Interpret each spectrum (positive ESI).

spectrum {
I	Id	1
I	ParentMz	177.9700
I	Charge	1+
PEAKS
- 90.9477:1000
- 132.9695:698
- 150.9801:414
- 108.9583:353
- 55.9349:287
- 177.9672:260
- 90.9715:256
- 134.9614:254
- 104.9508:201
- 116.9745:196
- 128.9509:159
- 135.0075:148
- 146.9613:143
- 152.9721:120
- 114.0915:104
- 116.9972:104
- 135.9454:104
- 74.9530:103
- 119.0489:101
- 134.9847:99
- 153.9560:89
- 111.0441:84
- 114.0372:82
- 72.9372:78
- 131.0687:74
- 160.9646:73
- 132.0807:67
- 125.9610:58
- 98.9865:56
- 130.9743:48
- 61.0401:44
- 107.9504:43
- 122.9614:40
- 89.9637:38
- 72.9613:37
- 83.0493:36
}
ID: Likely inorganic or metal-containing ion. (p = 0.80). Observed at 5 s.

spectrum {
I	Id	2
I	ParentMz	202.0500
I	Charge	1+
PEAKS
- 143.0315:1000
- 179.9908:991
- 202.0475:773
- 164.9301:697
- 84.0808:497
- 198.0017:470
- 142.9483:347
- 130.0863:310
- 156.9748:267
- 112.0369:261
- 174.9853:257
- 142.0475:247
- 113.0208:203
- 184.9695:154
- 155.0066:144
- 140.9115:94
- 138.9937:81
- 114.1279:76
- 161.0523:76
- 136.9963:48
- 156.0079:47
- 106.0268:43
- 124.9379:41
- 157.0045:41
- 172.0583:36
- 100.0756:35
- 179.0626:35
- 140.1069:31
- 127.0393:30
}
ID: Not annotated. Observed at 14 s.

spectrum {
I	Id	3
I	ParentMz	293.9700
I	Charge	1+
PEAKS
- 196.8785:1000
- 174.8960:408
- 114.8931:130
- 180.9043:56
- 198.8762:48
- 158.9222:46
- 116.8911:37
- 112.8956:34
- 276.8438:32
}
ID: Likely inorganic or metal-containing ion. (p = 0.65). Observed at 15 s.

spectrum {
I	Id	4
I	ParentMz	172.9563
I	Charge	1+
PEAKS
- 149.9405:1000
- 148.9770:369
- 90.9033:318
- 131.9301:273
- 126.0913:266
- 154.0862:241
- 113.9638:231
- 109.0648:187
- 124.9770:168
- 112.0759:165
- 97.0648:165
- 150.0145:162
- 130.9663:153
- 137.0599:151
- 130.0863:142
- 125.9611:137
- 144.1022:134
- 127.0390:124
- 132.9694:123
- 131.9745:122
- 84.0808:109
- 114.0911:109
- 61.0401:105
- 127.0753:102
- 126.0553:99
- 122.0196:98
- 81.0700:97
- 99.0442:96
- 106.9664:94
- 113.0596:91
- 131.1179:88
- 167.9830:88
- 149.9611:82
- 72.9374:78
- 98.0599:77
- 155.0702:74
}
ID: Likely inorganic or metal-containing ion. A better scan would help confirm this. (p = 0.78). Observed at 11 s.

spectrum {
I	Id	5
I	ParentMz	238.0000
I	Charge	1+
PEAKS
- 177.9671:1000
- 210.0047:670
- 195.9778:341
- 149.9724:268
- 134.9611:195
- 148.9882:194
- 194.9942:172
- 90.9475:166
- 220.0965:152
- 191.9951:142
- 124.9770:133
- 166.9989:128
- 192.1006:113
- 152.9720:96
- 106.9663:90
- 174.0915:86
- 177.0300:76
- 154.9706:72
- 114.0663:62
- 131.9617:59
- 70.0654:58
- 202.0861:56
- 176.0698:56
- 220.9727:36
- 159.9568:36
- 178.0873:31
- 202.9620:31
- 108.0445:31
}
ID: Likely inorganic or metal-containing ion. (p = 0.80). Observed at 11 s.

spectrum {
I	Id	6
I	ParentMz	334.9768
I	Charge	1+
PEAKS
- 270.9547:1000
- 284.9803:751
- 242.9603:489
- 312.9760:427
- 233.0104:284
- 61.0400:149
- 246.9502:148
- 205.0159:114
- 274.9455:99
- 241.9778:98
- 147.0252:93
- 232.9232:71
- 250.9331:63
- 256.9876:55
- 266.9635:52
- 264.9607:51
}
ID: Likely inorganic or metal-containing ion. (p = 0.65). Observed at 14 s.

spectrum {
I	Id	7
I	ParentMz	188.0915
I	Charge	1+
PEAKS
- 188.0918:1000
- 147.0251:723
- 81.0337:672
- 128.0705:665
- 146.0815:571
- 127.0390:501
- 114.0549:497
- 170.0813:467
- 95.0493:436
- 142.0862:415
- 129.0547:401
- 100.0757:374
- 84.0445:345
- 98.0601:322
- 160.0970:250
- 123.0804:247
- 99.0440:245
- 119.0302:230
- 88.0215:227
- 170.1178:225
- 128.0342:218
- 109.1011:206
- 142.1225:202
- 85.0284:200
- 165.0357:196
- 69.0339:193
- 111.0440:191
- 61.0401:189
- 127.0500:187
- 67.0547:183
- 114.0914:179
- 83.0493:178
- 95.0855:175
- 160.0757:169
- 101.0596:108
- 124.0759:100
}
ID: Ion C8H14NO4+, likely [M+H]+ of C8H13NO4; structure open. (p = 0.79). Observed at 9 s.
Annotated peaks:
188.0918 = C8H14NO4+ (precursor)
170.0813 = C8H12NO3+
160.0970 = C7H14NO3+
146.0815 = C6H12NO3+
142.0862 = C7H12NO2+
129.0547 = C6H9O3+
128.0705 = C6H10NO2+
128.0342 = C5H6NO3+
127.0390 = C6H7O3+
124.0759 = C7H10NO+
114.0914 = C6H12NO+
114.0549 = C5H8NO2+
111.0440 = C6H7O2+
101.0596 = C5H9O2+
100.0757 = C5H10NO+
99.0440 = C5H7O2+
98.0601 = C5H8NO+
95.0855 = C7H11+
95.0493 = C6H7O+
85.0284 = C4H5O2+
84.0445 = C4H6NO+
83.0493 = C5H7O+
81.0337 = C5H5O+
69.0339 = C4H5O+
67.0547 = C5H7+

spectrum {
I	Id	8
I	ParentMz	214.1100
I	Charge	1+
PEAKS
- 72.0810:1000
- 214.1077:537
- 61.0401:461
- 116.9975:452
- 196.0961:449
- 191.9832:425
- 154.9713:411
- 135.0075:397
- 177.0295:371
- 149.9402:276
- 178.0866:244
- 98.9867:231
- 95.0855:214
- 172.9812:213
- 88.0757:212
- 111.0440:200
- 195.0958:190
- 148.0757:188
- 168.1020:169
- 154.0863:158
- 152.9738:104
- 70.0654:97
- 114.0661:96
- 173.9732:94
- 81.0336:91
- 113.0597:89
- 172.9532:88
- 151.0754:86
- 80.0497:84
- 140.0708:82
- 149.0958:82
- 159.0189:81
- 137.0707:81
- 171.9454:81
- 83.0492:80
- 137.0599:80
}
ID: Low-mass fragments fit 95.0855 C7H11+, 80.0497 C5H6N+, 72.0810 C4H10N+, 70.0654 C4H8N+. Observed at 10 s.

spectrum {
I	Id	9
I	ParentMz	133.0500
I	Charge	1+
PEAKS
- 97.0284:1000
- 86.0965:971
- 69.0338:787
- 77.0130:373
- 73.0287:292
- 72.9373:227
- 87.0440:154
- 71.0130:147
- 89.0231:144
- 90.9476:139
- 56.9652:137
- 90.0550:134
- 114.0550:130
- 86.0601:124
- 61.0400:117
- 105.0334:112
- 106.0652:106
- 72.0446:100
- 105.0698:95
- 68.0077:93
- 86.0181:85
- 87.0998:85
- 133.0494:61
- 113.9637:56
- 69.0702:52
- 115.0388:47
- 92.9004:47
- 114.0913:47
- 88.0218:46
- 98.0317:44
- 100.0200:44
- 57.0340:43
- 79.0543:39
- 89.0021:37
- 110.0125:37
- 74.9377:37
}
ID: Mass differences fit 2 H2O to 97.0284, CH2O2 to 87.0440, C2H4O2 to 73.0287, CH2O2 + H2O to 69.0338. Low-mass fragments fit 89.0231 C3H5O3+, 87.0440 C4H7O2+, 73.0287 C3H5O2+, 72.0446 C3H6NO+, 71.0130 C3H3O2+, 69.0338 C4H5O+. Observed at 8 s.

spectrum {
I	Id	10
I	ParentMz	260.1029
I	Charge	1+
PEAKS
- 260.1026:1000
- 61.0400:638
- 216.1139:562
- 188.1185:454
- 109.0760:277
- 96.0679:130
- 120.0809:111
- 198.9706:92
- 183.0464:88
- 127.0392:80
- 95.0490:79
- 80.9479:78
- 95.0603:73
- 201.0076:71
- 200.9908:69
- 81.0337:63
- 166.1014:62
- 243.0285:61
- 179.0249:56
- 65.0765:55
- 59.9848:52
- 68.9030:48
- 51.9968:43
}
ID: Mass differences fit CO2 to 216.1139. Formula candidates: C13H14N3O3+ (score 0.83, explains 67%). If right, neutral C13H13N3O3, [M+H]+. Assuming C13H14N3O3+: main product ions: 216.1139 C12H14N3O+, 188.1185 C11H14N3+, 127.0392 C6H7O3+, 120.0809 C8H10N+, 109.0760 C6H9N2+, 95.0603 C5H7N2+, 95.0490 C6H7O+, 81.0337 C5H5O+. Observed at 13 s.

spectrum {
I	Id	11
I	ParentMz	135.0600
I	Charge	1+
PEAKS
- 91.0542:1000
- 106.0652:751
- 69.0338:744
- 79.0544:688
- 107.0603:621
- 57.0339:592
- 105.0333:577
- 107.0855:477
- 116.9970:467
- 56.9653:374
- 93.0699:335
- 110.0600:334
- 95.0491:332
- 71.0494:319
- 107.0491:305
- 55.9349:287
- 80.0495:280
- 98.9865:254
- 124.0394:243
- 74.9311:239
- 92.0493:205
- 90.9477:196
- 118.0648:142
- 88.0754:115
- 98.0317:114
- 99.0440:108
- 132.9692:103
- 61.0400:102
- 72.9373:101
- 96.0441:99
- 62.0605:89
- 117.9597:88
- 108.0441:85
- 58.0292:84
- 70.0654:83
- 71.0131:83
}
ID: Low-mass fragments fit 88.0754 C4H10NO+, 71.0494 C4H7O+, 70.0654 C4H8N+, 62.0605 C2H8NO+, 58.0292 C2H4NO+, 57.0339 C3H5O+. Observed at 8 s.

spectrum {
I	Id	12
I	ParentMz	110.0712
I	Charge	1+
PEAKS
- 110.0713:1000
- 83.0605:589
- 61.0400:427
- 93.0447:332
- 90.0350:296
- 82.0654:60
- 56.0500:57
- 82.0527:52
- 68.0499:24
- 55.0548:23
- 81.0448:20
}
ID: Ion C5H8N3+, likely [M+H]+ of C5H7N3; structure open. (p = 0.85). Observed at 15 s.
Candidates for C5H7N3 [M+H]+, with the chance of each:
2-(1H-imidazol-5-yl)ethenamine, NC=Cc1cnc[nH]1, p=0.06
3,4-diaminopyridine, N=c1cc[nH]cc1N, p=0.04
not listed, p=0.90
Annotated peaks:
110.0713 = C5H8N3+ (precursor)
93.0447 = C5H5N2+
83.0605 = C4H7N2+
68.0499 = C4H6N+
56.0500 = C3H6N+

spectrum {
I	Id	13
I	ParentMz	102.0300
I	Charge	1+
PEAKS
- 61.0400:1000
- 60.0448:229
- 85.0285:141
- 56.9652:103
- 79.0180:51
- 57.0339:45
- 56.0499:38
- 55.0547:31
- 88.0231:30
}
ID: Low-mass fragments fit 85.0285 C4H5O2+. Observed at 10 s.

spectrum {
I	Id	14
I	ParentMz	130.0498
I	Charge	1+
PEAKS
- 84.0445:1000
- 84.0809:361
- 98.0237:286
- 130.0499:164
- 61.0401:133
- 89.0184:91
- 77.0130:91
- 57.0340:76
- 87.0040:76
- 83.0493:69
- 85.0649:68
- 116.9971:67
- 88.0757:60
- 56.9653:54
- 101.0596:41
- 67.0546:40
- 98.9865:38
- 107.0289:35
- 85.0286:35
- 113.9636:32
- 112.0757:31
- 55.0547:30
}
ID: Ion C5H8NO3+, likely [M+H]+ of C5H7NO3; structure open. (p = 0.85). Observed at 5 s.
Annotated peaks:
130.0499 = C5H8NO3+ (precursor)
98.0237 = C4H4NO2+
84.0445 = C4H6NO+
57.0340 = C3H5O+

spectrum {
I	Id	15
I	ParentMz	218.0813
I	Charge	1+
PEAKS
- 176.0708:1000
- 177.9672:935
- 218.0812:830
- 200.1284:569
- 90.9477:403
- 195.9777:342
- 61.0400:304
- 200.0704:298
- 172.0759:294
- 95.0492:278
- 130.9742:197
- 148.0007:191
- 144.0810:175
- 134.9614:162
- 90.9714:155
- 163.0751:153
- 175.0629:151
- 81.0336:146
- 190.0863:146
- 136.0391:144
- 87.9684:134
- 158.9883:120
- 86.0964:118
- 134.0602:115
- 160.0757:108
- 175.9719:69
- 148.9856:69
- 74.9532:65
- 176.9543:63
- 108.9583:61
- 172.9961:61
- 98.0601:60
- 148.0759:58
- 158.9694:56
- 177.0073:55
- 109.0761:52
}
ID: Best ion formula, uncertain: C12H12NO3+. Observed at 7 s.

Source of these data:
Organism or sample type: Homo sapiens
Acquired on: Q Exactive
Preparation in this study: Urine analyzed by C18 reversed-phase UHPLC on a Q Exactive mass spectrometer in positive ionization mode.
Run details: clinical group: type 1 diabetes; method: C18 RP-UHPLC positive mode, Q Exactive; material: urine
Title: SEED Grants - - Urine
